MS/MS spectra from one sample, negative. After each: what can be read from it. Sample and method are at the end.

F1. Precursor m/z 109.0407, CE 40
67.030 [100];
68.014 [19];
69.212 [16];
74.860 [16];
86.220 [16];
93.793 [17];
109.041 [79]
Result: C5H5N2O-; most likely C5H6N2O as [M-H]-. No structure assigned. Elutes at 526 s.
Peak formulas, by exact mass: 109.041: precursor; 68.014: C3H2NO-; 67.030: C3H3N2-

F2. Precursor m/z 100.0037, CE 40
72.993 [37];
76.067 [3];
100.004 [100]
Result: C3H2NO3-; most likely C3H3NO3 as [M-H]-. No structure assigned. A better scan would help confirm this. Elutes at 526 s.
Peak formulas, by exact mass: 100.004: precursor; 72.993: C2HO3-
Possible structures for C3H3NO3 [M-H]- (probability): 0.07 4-hydroxy-2H-1,2-oxazol-5-one, O=c1o[nH]cc1O; 0.04 2-cyano-2-hydroxyacetic acid, N#CC(O)C(=O)O (in silico); 0.89 not listed

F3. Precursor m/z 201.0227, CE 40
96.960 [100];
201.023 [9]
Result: Composition C8H9O4S-; not identified further. Elutes at 526 s.
Peak formulas, by exact mass: 201.023: precursor; 96.960: HO4S-

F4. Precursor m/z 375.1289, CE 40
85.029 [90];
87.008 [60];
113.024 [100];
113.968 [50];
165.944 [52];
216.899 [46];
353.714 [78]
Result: C16H23O10-; most likely C16H24O10 as [M-H]-. No structure assigned. A better scan would help confirm this. Elutes at 526 s.
Peak formulas, by exact mass: 113.024: C5H5O3-; 87.008: C3H3O3-; 85.029: C4H5O2-

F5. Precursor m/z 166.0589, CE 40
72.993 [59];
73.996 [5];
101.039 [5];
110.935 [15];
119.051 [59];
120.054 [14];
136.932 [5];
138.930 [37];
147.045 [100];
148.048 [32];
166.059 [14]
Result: Composition C9H9O3-; not identified further. What was isolated is the M+1 isotope of that ion. Elutes at 527 s.

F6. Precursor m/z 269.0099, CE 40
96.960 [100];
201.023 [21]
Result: Best ion formula, uncertain: C9H10NaO6S-. Another ion of the same compound would help confirm this. Elutes at 527 s.
Peak formulas, by exact mass: 201.023: C8H9O4S-; 96.960: HO4S-

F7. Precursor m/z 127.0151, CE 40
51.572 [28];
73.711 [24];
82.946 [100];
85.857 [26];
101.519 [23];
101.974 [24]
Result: Likely inorganic or metal-containing ion. A better scan would help confirm this. The spectrum may be mixed. Elutes at 528 s.

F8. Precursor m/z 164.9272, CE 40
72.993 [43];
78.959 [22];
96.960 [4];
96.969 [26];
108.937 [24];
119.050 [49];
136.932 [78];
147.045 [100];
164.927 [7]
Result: Likely inorganic or metal-containing ion. A better scan would help confirm this. The spectrum may be mixed. Elutes at 529 s.

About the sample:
Source: Canis lupus familiaris
Instrument: Thermo Q Exactive Orbitrap
Material: serum
Sample: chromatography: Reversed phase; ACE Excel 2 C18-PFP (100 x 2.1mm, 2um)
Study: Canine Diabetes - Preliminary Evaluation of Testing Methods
